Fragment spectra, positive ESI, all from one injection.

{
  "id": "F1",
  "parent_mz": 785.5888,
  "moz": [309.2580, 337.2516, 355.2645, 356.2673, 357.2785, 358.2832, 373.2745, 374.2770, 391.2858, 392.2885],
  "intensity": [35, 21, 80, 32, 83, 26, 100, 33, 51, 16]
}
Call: Best ion formula, uncertain: C48H81O8+. Eluted at 6.3 min.
Peaks: 309.2580 = C23H33+; 337.2516 = C24H33O+; 355.2645 = C24H35O2+; 357.2785 = C24H37O2+; 373.2745 = C24H37O3+; 391.2858 = C24H39O4+

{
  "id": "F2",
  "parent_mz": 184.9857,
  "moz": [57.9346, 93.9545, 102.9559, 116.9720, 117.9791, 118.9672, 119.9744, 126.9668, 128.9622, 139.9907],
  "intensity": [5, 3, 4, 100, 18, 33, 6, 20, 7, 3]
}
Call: Likely inorganic or metal-containing ion. Eluted at 11.5 min.

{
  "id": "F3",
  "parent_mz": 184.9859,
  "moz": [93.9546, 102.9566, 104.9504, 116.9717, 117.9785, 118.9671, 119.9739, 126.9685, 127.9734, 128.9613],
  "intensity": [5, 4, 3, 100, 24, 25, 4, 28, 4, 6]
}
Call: Likely inorganic or metal-containing ion. Eluted at 9.9 min.

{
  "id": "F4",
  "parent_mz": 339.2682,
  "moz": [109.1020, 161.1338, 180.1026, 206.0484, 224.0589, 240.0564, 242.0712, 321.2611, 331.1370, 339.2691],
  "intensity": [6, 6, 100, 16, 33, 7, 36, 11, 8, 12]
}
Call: Best ion formula, uncertain: C24H35O+. May be an in-source fragment. Some main peaks are unassigned, so the spectrum may be mixed. Eluted at 6.1 min.

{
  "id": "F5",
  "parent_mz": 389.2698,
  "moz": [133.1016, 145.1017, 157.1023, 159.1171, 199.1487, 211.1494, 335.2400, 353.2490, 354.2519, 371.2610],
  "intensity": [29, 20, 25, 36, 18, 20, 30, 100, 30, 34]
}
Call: Likely CC(CCC(=O)O)C1CCC2C3C(O)C(O)C4CC(O)CCC4(C)C3CC(O)C12C or a close isomer (C24H40O6, [M+H-2H2O]+). Eluted at 4.9 min.
Chance of each structure: 3beta,7alpha,12alpha-Trihydroxychol-5-en-24-oic Acid, CC(CCC(=O)O)C1CCC2C3C(O)C=C4CC(O)CCC4(C)C3CC(O)C12C as [M+H-H2O]+, p=11%; CC(CCC(=O)O)C1CCC2C3C(O)C(O)C4CC(O)CCC4(C)C3CC(O)C12C as [M+H-2H2O]+, p=5%; CC(CCC(=O)O)C1CCC2C3C(=O)C(O)C4CC(O)CCC4(C)C3CCC12C as [M+H-H2O]+, p=4%; not listed, p=80%
Peaks: 133.1016 = C10H13+; 145.1017 = C11H13+; 157.1023 = C12H13+; 159.1171 = C12H15+; 199.1487 = C15H19+; 211.1494 = C16H19+; 353.2490 = C24H33O2+ (2 H2O lost)

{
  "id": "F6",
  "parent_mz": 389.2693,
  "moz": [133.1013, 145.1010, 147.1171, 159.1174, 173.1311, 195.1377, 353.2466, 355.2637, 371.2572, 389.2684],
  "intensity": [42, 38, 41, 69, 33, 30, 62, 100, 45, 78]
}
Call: Ion formula C24H37O4+; adduct and structure open. Class: Steroids and steroid derivatives. Eluted at 5.8 min.
Peaks: 133.1013 = C10H13+; 145.1010 = C11H13+; 147.1171 = C11H15+; 159.1174 = C12H15+; 195.1377 = C12H19O2+; 353.2466 = C24H33O2+ (2 H2O lost); 371.2572 = C24H35O3+ (H2O lost); 389.2684 = C24H37O4+ (precursor)

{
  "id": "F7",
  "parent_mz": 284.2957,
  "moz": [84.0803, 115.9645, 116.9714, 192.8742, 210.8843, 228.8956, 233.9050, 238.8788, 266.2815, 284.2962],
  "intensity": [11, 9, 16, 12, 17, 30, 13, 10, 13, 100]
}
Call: C18H38NO+; most likely C18H37NO as [M+H]+. No structure assigned. Eluted at 9.4 min.

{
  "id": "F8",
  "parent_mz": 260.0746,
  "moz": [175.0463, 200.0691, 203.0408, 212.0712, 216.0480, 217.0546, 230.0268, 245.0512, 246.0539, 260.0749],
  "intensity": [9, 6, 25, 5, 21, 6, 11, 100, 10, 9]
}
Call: C14H14NO2S+; most likely C14H13NO2S as [M+H]+. No structure assigned. Eluted at 6.5 min.
Peaks: 203.0408 = C11H9NOS+•; 212.0712 = C13H10NO2+ (CH4S lost); 216.0480 = C12H10NOS+ (C2H4O lost); 230.0268 = C12H8NO2S+ (C2H6 lost); 245.0512 = C13H11NO2S+•; 260.0749 = C14H14NO2S+ (precursor)

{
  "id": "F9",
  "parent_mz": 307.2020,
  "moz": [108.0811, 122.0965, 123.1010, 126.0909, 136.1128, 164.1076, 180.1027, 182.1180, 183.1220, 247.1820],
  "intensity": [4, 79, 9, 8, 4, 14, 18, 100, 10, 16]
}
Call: Best ion formula, uncertain: C17H27N2O3+. Eluted at 5.1 min.
Peaks: 108.0811 = C7H10N+; 122.0965 = C8H12N+; 126.0909 = C7H12NO+; 136.1128 = C9H14N+; 164.1076 = C10H14NO+; 180.1027 = C10H14NO2+; 182.1180 = C10H16NO2+; 247.1820 = C15H23N2O+ (C2H4O2 lost)

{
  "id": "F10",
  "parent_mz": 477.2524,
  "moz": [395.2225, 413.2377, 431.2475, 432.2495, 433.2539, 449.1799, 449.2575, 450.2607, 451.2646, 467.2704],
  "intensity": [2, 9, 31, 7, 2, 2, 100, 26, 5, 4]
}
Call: Neutral losses: CO to 449.2575, CH2O2 to 431.2475. Ranked ion formulas (unconfirmed): C25H38N2O5P+ (score 0.41, explains 59%). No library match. Eluted at 6.0 min.

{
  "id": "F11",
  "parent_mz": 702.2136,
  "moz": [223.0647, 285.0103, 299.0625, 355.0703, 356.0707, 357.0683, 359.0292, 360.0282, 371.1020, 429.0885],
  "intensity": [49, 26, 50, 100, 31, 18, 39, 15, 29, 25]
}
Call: Likely siloxane background ion. Eluted at 9.4 min.

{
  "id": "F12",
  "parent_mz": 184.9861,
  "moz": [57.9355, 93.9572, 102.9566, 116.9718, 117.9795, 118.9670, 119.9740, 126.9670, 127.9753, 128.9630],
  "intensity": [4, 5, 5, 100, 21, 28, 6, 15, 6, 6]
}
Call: Likely inorganic or metal-containing ion. Eluted at 12.0 min.

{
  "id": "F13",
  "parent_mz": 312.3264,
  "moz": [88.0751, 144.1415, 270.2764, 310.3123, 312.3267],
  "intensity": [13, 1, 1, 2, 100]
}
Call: C20H42NO+; most likely C20H41NO as [M+H]+. No structure assigned. Eluted at 9.1 min.
Peaks: 88.0751 = C4H10NO+; 312.3267 = C20H42NO+ (precursor)

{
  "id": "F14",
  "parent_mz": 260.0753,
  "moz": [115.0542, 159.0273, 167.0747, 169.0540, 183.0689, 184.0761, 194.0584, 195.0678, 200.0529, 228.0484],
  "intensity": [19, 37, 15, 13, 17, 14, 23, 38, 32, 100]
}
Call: C14H14NO2S+; most likely C14H13NO2S as [M+H]+. No structure assigned. Eluted at 6.4 min.
Chance of each structure for C14H13NO2S [M+H]+: COC(=O)C1=CSC(C)c2c1[nH]c1ccccc21, p=12%; not listed, p=88%
Peaks: 115.0542 = C9H7+; 159.0273 = C10H7S+; 183.0689 = C12H9NO+•; 184.0761 = C12H10NO+ (C2H4OS lost); 195.0678 = C13H9NO+•; 200.0529 = C12H10NS+ (C2H4O2 lost); 228.0484 = C13H10NOS+ (CH4O lost)

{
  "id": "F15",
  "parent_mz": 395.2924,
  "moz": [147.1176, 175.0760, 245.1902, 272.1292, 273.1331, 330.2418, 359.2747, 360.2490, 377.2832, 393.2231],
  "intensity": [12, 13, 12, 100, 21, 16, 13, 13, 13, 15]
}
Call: Fragments with one fitting formula: 147.1176 C11H15+. No confident formula. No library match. Eluted at 5.4 min.

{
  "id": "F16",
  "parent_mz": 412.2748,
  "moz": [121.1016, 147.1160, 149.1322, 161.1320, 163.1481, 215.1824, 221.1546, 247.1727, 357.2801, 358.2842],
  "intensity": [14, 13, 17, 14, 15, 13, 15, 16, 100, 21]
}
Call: Fragments with one fitting formula: 163.1481 C12H19+, 161.1320 C12H17+, 149.1322 C11H17+, 121.1016 C9H13+. No confident formula. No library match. Eluted at 6.7 min.

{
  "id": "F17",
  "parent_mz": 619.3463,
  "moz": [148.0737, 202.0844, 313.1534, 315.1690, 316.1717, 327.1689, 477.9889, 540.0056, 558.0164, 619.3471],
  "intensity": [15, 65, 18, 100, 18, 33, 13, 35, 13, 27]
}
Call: [M+Na]+ of C33H48N4O6, probably Stercobilinogen, CCC1C(=O)NC(Cc2[nH]c(Cc3[nH]c(CC4NC(=O)C(C)C4CC)c(C)c3CCC(=O)O)c(CCC(=O)O)c2C)C1C. Eluted at 6.1 min.
Chance of each structure for C33H48N4O6 [M+Na]+: Stercobilinogen, CCC1C(=O)NC(Cc2[nH]c(Cc3[nH]c(CC4NC(=O)C(C)C4CC)c(C)c3CCC(=O)O)c(CCC(=O)O)c2C)C1C, p=71%; not listed, p=29%
Peaks: 148.0737 = C7H11NNaO+; 202.0844 = C10H13NNaO2+; 619.3471 = C33H48N4NaO6+ (precursor)

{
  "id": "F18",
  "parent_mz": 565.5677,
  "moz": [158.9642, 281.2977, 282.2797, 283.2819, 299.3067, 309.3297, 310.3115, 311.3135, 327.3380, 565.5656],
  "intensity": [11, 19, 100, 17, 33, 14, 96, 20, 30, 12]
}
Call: Best ion formula, uncertain: C36H73N2O2+. The call may need more than this one scan. Eluted at 10.2 min.
Chance of each structure for C36H72N2O2 [M+H]+: N-[2-(hexadecanoylamino)ethyl]octadecanamide, CCCCCCCCCCCCCCCCCC(=O)NCCNC(=O)CCCCCCCCCCCCCCC, p=11%; CCCCCCCCCCCCCCCC(=O)NCCN(CC)C(=O)CCCCCCCCCCCCCCC (in silico), p=5%; not listed, p=84%
Peaks: 282.2797 = C18H36NO+; 299.3067 = C18H39N2O+; 310.3115 = C20H40NO+; 327.3380 = C20H43N2O+; 565.5656 = C36H73N2O2+ (precursor)

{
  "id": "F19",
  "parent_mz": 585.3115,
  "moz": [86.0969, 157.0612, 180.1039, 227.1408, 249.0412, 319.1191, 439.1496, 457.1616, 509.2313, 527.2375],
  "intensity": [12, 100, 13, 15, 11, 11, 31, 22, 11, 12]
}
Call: Fragments with one fitting formula: 86.0969 C5H12N+. No confident formula. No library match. Eluted at 5.0 min.

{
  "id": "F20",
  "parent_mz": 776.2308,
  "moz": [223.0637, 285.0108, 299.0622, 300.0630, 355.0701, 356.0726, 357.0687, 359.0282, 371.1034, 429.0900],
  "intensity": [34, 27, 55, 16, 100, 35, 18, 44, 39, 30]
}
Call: Likely siloxane background ion. Eluted at 9.7 min.

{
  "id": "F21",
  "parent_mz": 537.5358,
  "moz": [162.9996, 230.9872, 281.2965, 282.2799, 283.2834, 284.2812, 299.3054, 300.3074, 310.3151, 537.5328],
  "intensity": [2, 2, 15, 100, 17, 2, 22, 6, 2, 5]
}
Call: Tentatively N-[2-(hexadecanoylamino)ethyl]hexadecanamide, CCCCCCCCCCCCCCCC(=O)NCCNC(=O)CCCCCCCCCCCCCCC or a related isomer (C34H68N2O2, [M+H]+). Eluted at 11.5 min.
Chance of each structure for C34H68N2O2 [M+H]+: N-[2-(hexadecanoylamino)ethyl]hexadecanamide, CCCCCCCCCCCCCCCC(=O)NCCNC(=O)CCCCCCCCCCCCCCC, p=68%; not listed, p=32%
Peaks: 281.2965 = C18H37N2+; 282.2799 = C18H36NO+; 299.3054 = C18H39N2O+; 537.5328 = C34H69N2O2+ (precursor)

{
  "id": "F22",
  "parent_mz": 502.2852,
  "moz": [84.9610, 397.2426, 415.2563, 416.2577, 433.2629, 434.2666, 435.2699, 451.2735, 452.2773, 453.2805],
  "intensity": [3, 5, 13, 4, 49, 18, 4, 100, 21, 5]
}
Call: Ranked ion formulas (unconfirmed): C25H44NO7S+ (score 0.16, explains 81%). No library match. Eluted at 7.5 min.

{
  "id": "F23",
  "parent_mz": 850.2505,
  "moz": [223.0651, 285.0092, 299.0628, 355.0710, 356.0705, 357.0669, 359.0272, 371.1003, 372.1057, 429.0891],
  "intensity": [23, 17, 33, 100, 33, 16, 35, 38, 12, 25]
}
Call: Likely siloxane background ion. Eluted at 10.2 min.

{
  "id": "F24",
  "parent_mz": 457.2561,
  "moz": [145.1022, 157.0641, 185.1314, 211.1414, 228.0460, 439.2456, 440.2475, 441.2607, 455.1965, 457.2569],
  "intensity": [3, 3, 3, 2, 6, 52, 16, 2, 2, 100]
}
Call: C25H38NaO6+; most likely C25H38O6 as [M+Na]+. No structure assigned. This scan alone may not settle the call. Eluted at 5.2 min.
Peaks: 145.1022 = C11H13+; 157.0641 = C11H9O+; 439.2456 = C25H36NaO5+ (H2O lost); 457.2569 = C25H38NaO6+ (precursor)

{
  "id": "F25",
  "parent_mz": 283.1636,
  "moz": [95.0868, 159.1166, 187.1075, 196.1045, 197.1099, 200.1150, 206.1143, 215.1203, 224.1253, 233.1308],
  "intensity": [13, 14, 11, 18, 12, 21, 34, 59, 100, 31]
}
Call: No confident formula. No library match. Eluted at 5.6 min.

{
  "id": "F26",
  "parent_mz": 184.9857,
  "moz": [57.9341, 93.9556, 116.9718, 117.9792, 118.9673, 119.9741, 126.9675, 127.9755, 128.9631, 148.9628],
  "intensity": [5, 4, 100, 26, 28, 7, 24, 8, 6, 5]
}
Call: Likely inorganic or metal-containing ion. Eluted at 10.4 min.

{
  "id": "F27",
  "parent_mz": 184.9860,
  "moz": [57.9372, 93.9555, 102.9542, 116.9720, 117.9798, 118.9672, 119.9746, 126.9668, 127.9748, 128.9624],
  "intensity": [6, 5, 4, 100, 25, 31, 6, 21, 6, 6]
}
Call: Likely inorganic or metal-containing ion. Eluted at 11.0 min.

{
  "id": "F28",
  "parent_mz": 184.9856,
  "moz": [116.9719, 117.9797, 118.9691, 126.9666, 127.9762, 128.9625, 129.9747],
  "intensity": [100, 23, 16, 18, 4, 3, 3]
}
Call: Likely inorganic or metal-containing ion. Eluted at 9.4 min.

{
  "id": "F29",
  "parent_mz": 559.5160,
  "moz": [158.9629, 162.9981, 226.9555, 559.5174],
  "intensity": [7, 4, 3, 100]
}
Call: Likely inorganic or metal-containing ion. This scan alone may not settle the call. Eluted at 12.0 min.

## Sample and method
Source: Rattus norvegicus
Acquired on: impact
Sample metadata: method: C18 reversed-phase UHPLC, positive mode, Bruker maXis Impact; material: cecal content
Tags: GNPS, Metabolomics
Repository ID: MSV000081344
